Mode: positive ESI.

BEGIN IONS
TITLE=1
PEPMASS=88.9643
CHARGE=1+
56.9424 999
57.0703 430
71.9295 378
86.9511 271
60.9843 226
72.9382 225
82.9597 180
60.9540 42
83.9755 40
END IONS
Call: Reads as inorganic or metal-containing ion. (p = 0.80). It comes off at 816 s.

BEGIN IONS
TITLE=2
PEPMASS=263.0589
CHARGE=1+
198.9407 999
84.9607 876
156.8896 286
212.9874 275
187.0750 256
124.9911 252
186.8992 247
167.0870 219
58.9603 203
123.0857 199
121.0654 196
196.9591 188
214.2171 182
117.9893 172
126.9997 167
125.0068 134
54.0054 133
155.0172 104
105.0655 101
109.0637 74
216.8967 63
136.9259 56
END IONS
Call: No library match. No confident formula. It comes off at 807 s.

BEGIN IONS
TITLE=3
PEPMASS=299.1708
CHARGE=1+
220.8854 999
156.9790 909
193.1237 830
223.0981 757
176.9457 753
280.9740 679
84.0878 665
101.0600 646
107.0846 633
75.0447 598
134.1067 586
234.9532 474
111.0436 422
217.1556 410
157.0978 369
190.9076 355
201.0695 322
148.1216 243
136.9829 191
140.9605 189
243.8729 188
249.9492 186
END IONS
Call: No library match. No confident formula. It comes off at 834 s.

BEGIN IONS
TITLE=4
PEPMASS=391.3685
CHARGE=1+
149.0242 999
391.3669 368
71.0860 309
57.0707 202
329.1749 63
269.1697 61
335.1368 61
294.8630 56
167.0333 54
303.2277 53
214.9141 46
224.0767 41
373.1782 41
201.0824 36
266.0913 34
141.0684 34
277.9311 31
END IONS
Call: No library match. No confident formula. It comes off at 809 s.

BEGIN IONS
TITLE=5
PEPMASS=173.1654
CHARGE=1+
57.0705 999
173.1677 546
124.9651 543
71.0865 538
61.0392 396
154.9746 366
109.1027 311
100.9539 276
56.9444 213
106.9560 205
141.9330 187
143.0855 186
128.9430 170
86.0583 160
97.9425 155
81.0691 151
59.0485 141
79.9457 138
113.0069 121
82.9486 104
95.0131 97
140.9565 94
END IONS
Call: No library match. No confident formula. It comes off at 810 s.

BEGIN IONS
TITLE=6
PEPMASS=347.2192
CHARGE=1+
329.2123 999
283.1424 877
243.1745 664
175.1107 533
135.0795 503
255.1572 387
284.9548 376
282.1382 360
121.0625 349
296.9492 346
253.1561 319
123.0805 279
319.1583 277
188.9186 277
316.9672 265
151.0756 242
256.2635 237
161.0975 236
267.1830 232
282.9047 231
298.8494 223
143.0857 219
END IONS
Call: Tentative composition C16H31N2O6+. The call may need more than this one scan. It comes off at 794 s.

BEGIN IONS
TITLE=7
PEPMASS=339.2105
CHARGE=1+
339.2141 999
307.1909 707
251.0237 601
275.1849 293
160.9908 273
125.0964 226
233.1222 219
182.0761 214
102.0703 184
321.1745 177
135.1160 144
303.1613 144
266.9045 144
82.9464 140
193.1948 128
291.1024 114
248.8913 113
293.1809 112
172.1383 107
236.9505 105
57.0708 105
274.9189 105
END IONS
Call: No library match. No confident formula. It comes off at 861 s.

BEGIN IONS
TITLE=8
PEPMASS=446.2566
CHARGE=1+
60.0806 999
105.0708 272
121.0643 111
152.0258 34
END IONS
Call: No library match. No confident formula. It comes off at 801 s.

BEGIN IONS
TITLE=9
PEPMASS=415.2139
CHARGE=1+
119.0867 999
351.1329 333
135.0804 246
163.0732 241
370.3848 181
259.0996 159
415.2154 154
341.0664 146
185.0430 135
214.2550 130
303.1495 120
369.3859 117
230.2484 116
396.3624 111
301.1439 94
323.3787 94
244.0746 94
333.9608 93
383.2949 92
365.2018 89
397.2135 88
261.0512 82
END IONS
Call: The ion is C24H31O6+. It comes off at 842 s.

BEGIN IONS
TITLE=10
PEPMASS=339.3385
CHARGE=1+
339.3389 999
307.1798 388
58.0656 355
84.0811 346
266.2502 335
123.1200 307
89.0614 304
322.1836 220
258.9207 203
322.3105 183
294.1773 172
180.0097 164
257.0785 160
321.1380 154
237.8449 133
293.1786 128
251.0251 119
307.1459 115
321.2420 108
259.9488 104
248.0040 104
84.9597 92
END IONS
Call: Tentative composition C21H43N2O+. Much of the strong signal is not assigned to this ion. It comes off at 873 s.

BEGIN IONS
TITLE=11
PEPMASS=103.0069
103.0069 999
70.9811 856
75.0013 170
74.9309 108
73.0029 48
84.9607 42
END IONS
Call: Reads as inorganic or metal-containing ion. (p = 0.80). It comes off at 882 s.

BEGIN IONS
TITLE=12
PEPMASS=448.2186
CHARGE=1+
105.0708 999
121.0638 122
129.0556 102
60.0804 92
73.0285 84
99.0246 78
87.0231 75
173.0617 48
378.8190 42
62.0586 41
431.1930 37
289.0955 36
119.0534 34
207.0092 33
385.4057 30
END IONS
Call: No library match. No confident formula. It comes off at 804 s.

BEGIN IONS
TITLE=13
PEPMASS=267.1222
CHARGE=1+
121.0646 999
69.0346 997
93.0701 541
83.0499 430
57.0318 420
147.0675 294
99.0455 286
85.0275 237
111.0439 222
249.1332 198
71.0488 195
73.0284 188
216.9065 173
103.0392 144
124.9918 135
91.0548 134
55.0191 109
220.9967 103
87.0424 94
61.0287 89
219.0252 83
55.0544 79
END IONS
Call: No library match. No confident formula. Losses from the precursor: C6H10O4 to 121.0646. It comes off at 801 s.

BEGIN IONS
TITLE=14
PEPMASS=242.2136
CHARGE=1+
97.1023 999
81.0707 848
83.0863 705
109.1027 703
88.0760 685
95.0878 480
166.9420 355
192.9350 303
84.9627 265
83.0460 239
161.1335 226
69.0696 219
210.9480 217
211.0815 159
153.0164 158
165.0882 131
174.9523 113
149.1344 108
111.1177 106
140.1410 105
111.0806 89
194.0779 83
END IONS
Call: Tentative composition C14H28NO2+. (p = 0.61). It comes off at 848 s.

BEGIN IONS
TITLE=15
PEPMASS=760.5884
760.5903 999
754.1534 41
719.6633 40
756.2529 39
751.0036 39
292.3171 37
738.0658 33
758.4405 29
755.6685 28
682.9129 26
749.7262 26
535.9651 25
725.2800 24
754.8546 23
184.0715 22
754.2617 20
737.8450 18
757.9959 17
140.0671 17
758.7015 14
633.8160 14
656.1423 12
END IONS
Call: Tentative composition C42H83NO8P+. It comes off at 875 s.

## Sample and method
Source: Mus musculus
MS platform: 6545 Q-TOF LC/MS
Health: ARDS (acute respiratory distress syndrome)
Latitude and longitude as deposited: 40.00 N, 83.02 W
Extract: chloroform-methanol-water (1:3:1)
Treatment: IL-4 engineered extracellular vesicles
Material: bronchoalveolar lavage fluid
Data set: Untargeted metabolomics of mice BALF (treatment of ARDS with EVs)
